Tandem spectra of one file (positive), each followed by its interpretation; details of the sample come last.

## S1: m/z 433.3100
55.0552 (27, C4H7+), 59.0500 (59, C3H7O+), 85.0655 (100, C5H9O+), 91.0548 (45, C7H7+), 93.0704 (30, C7H9+), 95.0862 (27, C7H11+), 105.0703 (41, C8H9+), 107.0859 (21, C8H11+), 119.0859 (64, C9H11+), 121.1014 (25, C9H13+), 125.0964 (28, C8H13O+), 131.0856 (23, C10H11+), 133.1015 (22, C10H13+), 137.0963 (23, C9H13O+), 143.0856 (20, C11H11+), 145.1013 (32, C11H13+), 151.1118 (30, C10H15O+), 157.1014 (30, C12H13+)
Interpretation: Best ion formula, uncertain: C30H41O2+. Likely class: Prenol lipids. Estimated probability 0.81. Collision energy 27.5.
Possible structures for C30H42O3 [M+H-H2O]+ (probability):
CC(C=CC=C(C)C=CC1=C(C)CC(O)CC1(C)C)=CC=CC=C(C)C=CC(=O)C(C)(C)O 6%
CC(C=CC=C(C)C=CC12OC1(C)CC(O)CC2(C)C)=CC=CC=C(C)C=CC=C(C)CO (in silico) 5%
not listed 89%

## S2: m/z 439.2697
67.0551 (82, C5H7+), 79.0551 (89, C6H7+), 81.0343 (41, C5H5O+), 81.0707 (62, C6H9+), 91.0550 (99, C7H7+), 93.0706 (97, C7H9+), 95.0863 (47, C7H11+), 105.0704 (100, C8H9+), 107.0861 (60, C8H11+), 119.0860 (75, C9H11+), 121.1017 (50, C9H13+), 131.0858 (56, C10H11+), 133.1014 (60, C10H13+), 135.1170 (53, C10H15+), 145.1012 (59, C11H13+), 147.1170 (57, C11H15+), 259.2061 (71, C18H27O+), 403.2477 (58)
Interpretation: C24H39O7+; most likely C24H38O7 as [M+H]+. No structure assigned. Estimated probability 0.83. Collision energy 27.5.

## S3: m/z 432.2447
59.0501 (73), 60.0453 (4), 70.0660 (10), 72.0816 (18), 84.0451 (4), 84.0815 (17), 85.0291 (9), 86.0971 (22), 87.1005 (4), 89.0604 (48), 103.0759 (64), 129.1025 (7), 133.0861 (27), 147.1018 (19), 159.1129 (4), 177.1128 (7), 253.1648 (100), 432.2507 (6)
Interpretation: Small ions: 147.1018 C7H15O3+, 133.0861 C6H13O3+, 129.1025 C6H13N2O+, 103.0759 C5H11O2+, 89.0604 C4H9O2+, 86.0971 C5H12N+, 85.0291 C4H5O2+, 84.0815 C5H10N+. Often a marker: 133.0861 (polyethylene glycol unit), 89.0604 (polyethylene glycol unit), 86.0971 (leucine or isoleucine immonium); isomers are possible. Collision energy 27.5.

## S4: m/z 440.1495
70.0660 (13, C4H8N+), 72.0816 (9, C4H10N+), 76.0223 (11, C2H6NS+), 146.0271 (9, C5H8NO2S+), 213.1026 (11, C13H13N2O+), 235.1079 (10, C12H15N2O3+), 241.0974 (39, C14H13N2O2+), 243.1136 (20, C14H15N2O2+), 258.1244 (12, C14H16N3O2+), 259.1080 (30, C14H15N2O3+), 283.1079 (10, C16H15N2O3+), 285.1235 (15, C16H17N2O3+), 301.1187 (37, C16H17N2O4+), 317.1372 (22, C16H19N3O4+•), 319.1289 (8, C16H19N2O5+), 404.1273 (28, C19H22N3O5S+ loss of 2 H2O), 422.1386 (100, C19H24N3O6S+ loss of H2O), 423.1222 (11, C19H23N2O7S+ loss of NH3)
Interpretation: C19H26N3O7S+; most likely C19H25N3O7S as [M+H]+. No structure assigned. Estimated probability 0.80. Collision energy 27.5.

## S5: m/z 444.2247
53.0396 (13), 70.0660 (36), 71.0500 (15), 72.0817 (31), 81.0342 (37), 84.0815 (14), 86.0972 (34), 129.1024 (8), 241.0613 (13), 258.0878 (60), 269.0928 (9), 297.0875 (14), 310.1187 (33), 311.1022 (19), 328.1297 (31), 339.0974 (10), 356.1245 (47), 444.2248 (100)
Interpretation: Small ions: 129.1024 C6H13N2O+, 86.0972 C5H12N+, 84.0815 C5H10N+, 81.0342 C5H5O+. Often a marker: 84.0815 (lysine or pipecolate immonium); isomers are possible. Formula candidates: C22H30N5O5+ 0.37. Collision energy 27.5.

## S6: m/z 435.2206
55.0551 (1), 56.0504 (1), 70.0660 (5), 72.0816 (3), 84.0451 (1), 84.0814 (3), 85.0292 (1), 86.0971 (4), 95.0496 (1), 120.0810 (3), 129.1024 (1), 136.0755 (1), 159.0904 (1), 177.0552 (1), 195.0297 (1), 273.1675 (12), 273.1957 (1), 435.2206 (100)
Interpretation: Mass differences fit C6H10O5 to 273.1675. Small ions: 129.1024 C6H13N2O+, 120.0810 C8H10N+, 86.0971 C5H12N+, 84.0814 C5H10N+, 84.0451 C4H6NO+. Often a marker: 120.0810 (phenylalanine immonium), 86.0971 (leucine or isoleucine immonium), 84.0814 (lysine or pipecolate immonium); isomers are possible. Collision energy 27.5.

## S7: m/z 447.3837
55.0552 (51, C4H7+), 57.0708 (79, C4H9+), 69.0707 (100, C5H9+), 71.0864 (57, C5H11+), 81.0704 (13, C6H9+), 83.0862 (64, C6H11+), 85.1020 (35, C6H13+), 97.1018 (60, C7H13+), 111.1173 (39, C8H15+), 125.1326 (16, C9H17+), 139.0754 (29, C8H11O2+), 149.0236 (87), 151.0753 (17, C9H11O2+), 153.0912 (17, C9H13O2+), 165.0912 (87, C10H13O2+), 181.0861 (39, C10H13O3+), 430.3802 (16), 447.3836 (81, precursor)
Interpretation: C29H51O3+; most likely C29H50O3 as [M+H]+. No structure assigned. Likely class: Prenol lipids. Estimated probability 0.72. Collision energy 27.5.
Possible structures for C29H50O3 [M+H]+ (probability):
Tocopherylquinone, CC1=C(C)C(=O)C(CCC(C)(O)CCCC(C)CCCC(C)CCCC(C)C)=C(C)C1=O 30%
Cc1c(O)c(C)c2c(c1CO)OC(C)(CCCC(C)CCCC(C)CCCC(C)C)CC2 16%
CC1=C(C)C2(O)OC(C)(CCCC(C)CCCC(C)CCCC(C)C)CCC2=C(C)C1=O 10%
CC1=C(C)C2=C(CCC(C)(CCCC(C)CCCC(C)CCCC(C)C)O2)C(C)(O)C1=O 7%
Cc1c(C)c2c(c(C)c1OO)CCC(C)(CCCC(C)CCCC(C)CCCC(C)C)O2 6%
not listed 31%

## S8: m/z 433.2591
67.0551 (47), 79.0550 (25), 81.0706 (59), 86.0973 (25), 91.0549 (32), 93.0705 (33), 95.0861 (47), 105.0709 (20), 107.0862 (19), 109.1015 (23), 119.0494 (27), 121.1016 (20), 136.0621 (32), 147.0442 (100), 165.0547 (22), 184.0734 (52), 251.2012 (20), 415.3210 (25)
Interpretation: Small ions: 136.0621 C5H6N5+, 121.1016 C9H13+, 109.1015 C8H13+, 107.0862 C8H11+, 95.0861 C7H11+, 93.0705 C7H9+, 91.0549 C7H7+, 86.0973 C5H12N+, 81.0706 C6H9+, 79.0550 C6H7+. Often a marker: 136.0621 (protonated adenine), 91.0549 (benzyl or tropylium); isomers are possible. Collision energy 27.5.

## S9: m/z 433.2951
67.0552 (24, C5H7+), 69.0707 (23, C5H9+), 81.0707 (48, C6H9+), 85.0292 (23, C4H5O2+), 93.0705 (31, C7H9+), 95.0862 (55, C7H11+), 105.0705 (29, C8H9+), 107.0861 (43, C8H11+), 109.1016 (28, C8H13+), 113.0003 (100), 119.0860 (32, C9H11+), 121.1014 (24, C9H13+), 133.1015 (23, C10H13+), 145.1013 (27, C11H13+), 149.1331 (22, C11H17+), 159.1172 (21, C12H15+), 169.0263 (78), 433.2959 (38, precursor)
Interpretation: Best ion formula, uncertain: C26H41O5+. Estimated probability 0.71. Collision energy 27.5.

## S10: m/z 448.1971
70.0660 (17, C4H8N+), 72.0816 (12, C4H10N+), 84.0815 (11, C5H10N+), 85.0291 (10, C4H5O2+), 86.0971 (18, C5H12N+), 107.0496 (100, C7H7O+), 115.0546 (11, C9H7+), 137.0599 (11, C8H9O2+), 143.0493 (22, C10H7O+), 145.0649 (11, C10H9O+), 175.0754 (11, C11H11O2+), 178.0864 (8, C10H12NO2+), 209.0957 (7), 237.0916 (10, C16H13O2+), 269.1176 (35, C17H17O3+), 286.1441 (51, C17H20NO3+), 287.0553 (27, C15H11O6+), 448.1978 (92, precursor)
Interpretation: Tentatively COc1cc2c(cc1O)C(Cc1ccc(OC3OC(CO)C(O)C(O)C3O)cc1)NCC2 or a related isomer (C23H29NO8, [M+H]+). Likely class: Isoquinolines and derivatives. Estimated probability 0.52. Collision energy 27.5.
Possible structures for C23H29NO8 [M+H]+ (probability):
COc1cc2c(cc1O)C(Cc1ccc(OC3OC(CO)C(O)C(O)C3O)cc1)NCC2 18%
not listed 82%

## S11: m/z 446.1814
55.0552 (2), 69.0342 (4), 70.0660 (3), 72.0816 (21, C4H10N+), 73.0850 (4), 85.0292 (6, C4H5O2+), 86.0972 (5, C5H12N+), 91.0548 (9, C7H7+), 93.0706 (5, C7H9+), 97.0289 (2), 103.0547 (3), 119.0495 (18, C8H7O+), 121.0651 (31, C8H9O+), 147.0442 (100, C9H7O2+), 187.1084 (2), 215.1026 (2), 232.1744 (2), 284.1282 (57, C17H18NO3+)
Interpretation: Tentatively O=C(C=Cc1ccc(OC2OC(CO)C(O)C(O)C2O)cc1)NCCc1ccc(O)cc1 or a related isomer (C23H27NO8, [M+H]+). Likely class: Organooxygen compounds. Estimated probability 0.52. Collision energy 27.5.
Possible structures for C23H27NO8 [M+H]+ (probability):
O=C(C=Cc1ccc(O)cc1)NCCc1ccc(OC2OC(CO)C(O)C(O)C2O)cc1 30%
O=C(C=Cc1ccc(OC2OC(CO)C(O)C(O)C2O)cc1)NCCc1ccc(O)cc1 30%
not listed 40%

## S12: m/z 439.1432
103.0246 (1), 133.0347 (2), 151.0455 (1), 175.0455 (1), 187.0454 (1), 201.0610 (1), 211.0456 (1), 217.0559 (1, C5H13O9+), 277.0898 (27, C9H18NaO8+), 295.0874 (2), 439.1425 (100, precursor)
Interpretation: Best ion formula, uncertain: C15H28NaO13+. Estimated probability 0.64. Collision energy 27.5.

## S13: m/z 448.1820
61.0294 (5, C2H5O2+), 69.0343 (18, C4H5O+), 81.0345 (4), 82.0658 (5, C5H8N+), 85.0291 (22, C4H5O2+), 97.0290 (7, C5H5O2+), 99.0446 (14, C5H7O2+), 112.0762 (10, C6H10NO+), 113.0236 (4), 127.0393 (30, C6H7O3+), 145.0497 (44, C6H9O4+), 154.0865 (43, C8H12NO2+), 172.0970 (14, C8H14NO3+), 242.1026 (100, C11H16NO5+), 268.1187 (4, C13H18NO5+), 286.1288 (88, C13H20NO6+), 287.0553 (60), 448.1828 (22, precursor)
Interpretation: Best ion formula, uncertain: C19H30NO11+. Estimated probability 0.77. Collision energy 27.5.

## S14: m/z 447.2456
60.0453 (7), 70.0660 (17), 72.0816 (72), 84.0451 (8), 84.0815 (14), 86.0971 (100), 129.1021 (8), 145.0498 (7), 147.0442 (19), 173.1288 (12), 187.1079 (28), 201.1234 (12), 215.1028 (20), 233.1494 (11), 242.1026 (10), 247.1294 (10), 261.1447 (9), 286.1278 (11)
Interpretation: Small ions: 173.1288 C8H17N2O2+, 145.0498 C6H9O4+, 86.0971 C5H12N+, 84.0815 C5H10N+, 84.0451 C4H6NO+. Often a marker: 86.0971 (leucine or isoleucine immonium); isomers are possible. Collision energy 27.5.

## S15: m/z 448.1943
111.0556 (6, C5H7N2O+), 120.0447 (17, C7H6NO+), 126.0664 (12, C5H8N3O+), 132.0447 (23, C8H6NO+), 134.0602 (10, C8H8NO+), 151.0617 (10, C6H7N4O+), 202.0976 (17, C11H12N3O+), 230.0927 (10, C12H12N3O2+), 232.1082 (7, C12H14N3O2+), 257.1036 (8), 259.1192 (89), 284.1146 (9), 286.1281 (5), 287.0551 (60), 301.1408 (9), 302.1247 (30, C14H16N5O3+), 406.1728 (15, C18H24N5O6+ loss of CH2N2), 448.1942 (100, precursor)
Interpretation: Tentatively NC1=NC2NCC(CNc3ccc(C(=O)NC(CCC(=O)O)C(=O)O)cc3)NC2C(=O)N1 or a related isomer (C19H25N7O6, [M+H]+). Likely class: Carboxylic acids and derivatives. Estimated probability 0.51. Collision energy 27.5.
Possible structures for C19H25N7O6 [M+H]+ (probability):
NC1=NC2NCC(CNc3ccc(C(=O)NC(CCC(=O)O)C(=O)O)cc3)NC2C(=O)N1 37%
not listed 63%

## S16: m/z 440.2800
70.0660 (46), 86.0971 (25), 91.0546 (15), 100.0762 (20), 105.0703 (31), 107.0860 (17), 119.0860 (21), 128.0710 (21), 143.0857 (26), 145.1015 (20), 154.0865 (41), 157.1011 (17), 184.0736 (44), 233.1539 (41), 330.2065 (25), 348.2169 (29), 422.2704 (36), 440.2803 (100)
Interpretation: Mass differences fit H2O to 422.2704. Small ions: 157.1011 C12H13+, 154.0865 C8H12NO2+, 145.1015 C11H13+, 143.0857 C11H11+, 128.0710 C6H10NO2+, 119.0860 C9H11+, 107.0860 C8H11+, 105.0703 C8H9+, 100.0762 C5H10NO+, 91.0546 C7H7+, 86.0971 C5H12N+. Often a marker: 91.0546 (benzyl or tropylium); isomers are possible. Collision energy 27.5.

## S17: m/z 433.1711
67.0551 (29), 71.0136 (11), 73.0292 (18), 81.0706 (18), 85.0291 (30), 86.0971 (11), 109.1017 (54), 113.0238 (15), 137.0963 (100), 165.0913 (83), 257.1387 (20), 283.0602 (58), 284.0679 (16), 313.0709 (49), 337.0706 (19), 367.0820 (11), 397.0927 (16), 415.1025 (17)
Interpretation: Mass differences fit C6H8O6 to 257.1387. Small ions: 137.0963 C9H13O+, 113.0238 C5H5O3+, 109.1017 C8H13+, 86.0971 C5H12N+, 85.0291 C4H5O2+, 81.0706 C6H9+. Collision energy 27.5.

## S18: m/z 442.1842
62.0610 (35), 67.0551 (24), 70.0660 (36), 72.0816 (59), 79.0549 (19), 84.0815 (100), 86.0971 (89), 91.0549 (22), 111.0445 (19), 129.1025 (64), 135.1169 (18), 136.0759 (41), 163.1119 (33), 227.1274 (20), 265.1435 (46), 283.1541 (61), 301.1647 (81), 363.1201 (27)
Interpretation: Mass differences fit C2H8NO4P to 301.1647. Small ions: 163.1119 C11H15O+, 136.0759 C8H10NO+, 135.1169 C10H15+, 129.1025 C6H13N2O+, 111.0445 C6H7O2+, 91.0549 C7H7+, 86.0971 C5H12N+, 84.0815 C5H10N+, 79.0549 C6H7+. Often a marker: 136.0759 (tyrosine immonium), 91.0549 (benzyl or tropylium), 86.0971 (leucine or isoleucine immonium); isomers are possible. Collision energy 27.5.

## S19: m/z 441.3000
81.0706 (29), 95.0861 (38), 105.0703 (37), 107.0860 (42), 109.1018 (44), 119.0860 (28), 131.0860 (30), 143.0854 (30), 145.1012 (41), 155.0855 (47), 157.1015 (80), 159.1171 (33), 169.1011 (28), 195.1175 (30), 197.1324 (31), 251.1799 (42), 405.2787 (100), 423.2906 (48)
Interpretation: Mass differences fit H2O to 423.2906, 2 H2O to 405.2787. Small ions: 169.1011 C13H13+, 159.1171 C12H15+, 157.1015 C12H13+, 155.0855 C12H11+, 145.1012 C11H13+, 131.0860 C10H11+, 119.0860 C9H11+, 109.1018 C8H13+, 107.0860 C8H11+, 105.0703 C8H9+, 95.0861 C7H11+, 81.0706 C6H9+. Collision energy 27.5.

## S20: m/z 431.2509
69.0708 (5, C5H9+), 70.0660 (7, C4H8N+), 72.0816 (12, C4H10N+), 84.0452 (2), 84.0816 (3), 86.0971 (100, C5H12N+), 87.1005 (2), 102.0554 (2), 129.1026 (2), 143.1183 (1), 157.1336 (9, C8H17N2O+), 185.1288 (13, C9H17N2O2+), 185.1649 (3), 201.0874 (1), 213.1603 (2), 219.1340 (2), 247.1291 (12, C10H19N2O5+), 298.2138 (2)
Interpretation: Tentatively CCC(C)C(N)C(=O)NC(C)C(=O)NC(C(=O)NC(CCC(=O)O)C(=O)O)C(C)C or a related isomer (C19H34N4O7, [M+H]+). Estimated probability 0.51. Collision energy 27.5.

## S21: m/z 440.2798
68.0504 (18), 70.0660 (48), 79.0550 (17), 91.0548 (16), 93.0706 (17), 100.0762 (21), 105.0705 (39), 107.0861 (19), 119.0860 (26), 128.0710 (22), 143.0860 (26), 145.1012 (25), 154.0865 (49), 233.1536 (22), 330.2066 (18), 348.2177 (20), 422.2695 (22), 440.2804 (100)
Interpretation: Mass differences fit H2O to 422.2695. Small ions: 154.0865 C8H12NO2+, 145.1012 C11H13+, 143.0860 C11H11+, 128.0710 C6H10NO2+, 119.0860 C9H11+, 107.0861 C8H11+, 105.0705 C8H9+, 100.0762 C5H10NO+, 93.0706 C7H9+, 91.0548 C7H7+, 79.0550 C6H7+. Often a marker: 91.0548 (benzyl or tropylium); isomers are possible. Collision energy 27.5.

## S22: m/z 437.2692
67.0551 (85, C5H7+), 69.0344 (23, C4H5O+), 79.0549 (23, C6H7+), 81.0706 (33, C6H9+), 91.0549 (24, C7H7+), 93.0706 (26, C7H9+), 95.0498 (42, C6H7O+), 95.0861 (24, C7H11+), 105.0703 (31, C8H9+), 107.0859 (29, C8H11+), 109.1015 (25, C8H13+), 119.0861 (24, C9H11+), 155.0856 (23, C12H11+), 171.0807 (100, C12H11O+), 183.0811 (29, C13H11O+), 197.0964 (26, C14H13O+), 265.1599 (34, C19H21O+), 401.2495 (24, C28H33O2+ loss of 2 H2O)
Interpretation: C28H37O4+; most likely C28H36O4 as [M+H]+. No structure assigned. Likely class: Steroids and steroid derivatives. Estimated probability 0.73. Collision energy 27.5.
Possible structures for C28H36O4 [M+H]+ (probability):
CC1=C(CO)C(=O)OC(C(C)C2CCC3C4C=CC5=CC=CC(=O)C5(C)C4CCC23C)C1 18%
CC1=C(CO)C(=O)OC(C(C)C2CCC3C4C=CC5=CC(=O)C=CC5(C)C4CCC23C)C1 (in silico) 7%
not listed 75%

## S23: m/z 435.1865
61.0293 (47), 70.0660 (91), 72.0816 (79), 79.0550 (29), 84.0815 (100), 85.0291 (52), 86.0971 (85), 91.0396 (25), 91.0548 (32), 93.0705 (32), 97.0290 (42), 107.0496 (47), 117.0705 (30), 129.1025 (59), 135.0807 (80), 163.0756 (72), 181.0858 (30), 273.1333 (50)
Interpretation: Mass differences fit C6H10O5 to 273.1333. Small ions: 135.0807 C9H11O+, 129.1025 C6H13N2O+, 117.0705 C9H9+, 107.0496 C7H7O+, 97.0290 C5H5O2+, 93.0705 C7H9+, 91.0548 C7H7+, 91.0396 C3H7O3+, 86.0971 C5H12N+, 85.0291 C4H5O2+, 84.0815 C5H10N+, 79.0550 C6H7+. Often a marker: 91.0548 (benzyl or tropylium), 86.0971 (leucine or isoleucine immonium), 84.0815 (lysine or pipecolate immonium); isomers are possible. Collision energy 27.5.

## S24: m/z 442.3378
55.0551 (1), 57.0344 (4), 59.0500 (100, C3H7O+), 67.0552 (1), 70.0658 (2), 72.0816 (1), 81.0704 (1), 84.0812 (2), 86.0970 (2), 87.0445 (1), 99.0809 (2), 105.0706 (1), 115.0756 (2), 117.0914 (31, C6H13O2+), 175.1333 (11, C9H19O3+), 233.1742 (5), 251.1849 (1), 425.3105 (2)
Interpretation: Likely PPG (7), CC(O)COC(C)COC(C)COC(C)COC(C)COC(C)COC(C)CO (C21H44O8, [M+NH4]+). Likely class: Organooxygen compounds. Estimated probability 0.85. Collision energy 27.5.
Possible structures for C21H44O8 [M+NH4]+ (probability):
PPG (7), CC(O)COC(C)COC(C)COC(C)COC(C)COC(C)COC(C)CO 85%
CC(O)COCC(C)OCC(C)OCC(C)OCC(C)OCC(C)OCC(C)O 3%
not listed 12%

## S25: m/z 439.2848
67.0550 (32, C5H7+), 81.0706 (32, C6H9+), 83.0861 (28, C6H11+), 91.0548 (29, C7H7+), 93.0704 (45, C7H9+), 95.0861 (100, C7H11+), 105.0703 (36, C8H9+), 109.1015 (30, C8H13+), 111.0809 (72, C7H11O+), 119.0859 (26, C9H11+), 121.1015 (68, C9H13+), 139.1120 (31, C9H15O+), 171.0805 (64, C12H11O+), 205.1015 (32, C16H13+), 221.0964 (98, C16H13O+), 223.1118 (31, C16H15O+), 263.1434 (67, C19H19O+), 299.1644 (99, C19H23O3+)
Interpretation: Best ion formula, uncertain: C28H39O4+. Estimated probability 0.60. Collision energy 27.5.

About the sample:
Study organism: Lycium chinense
Instrument: Q Exactive
Project: Reference metabolome of Lycium chinense, several tissues, redundant spectra removed
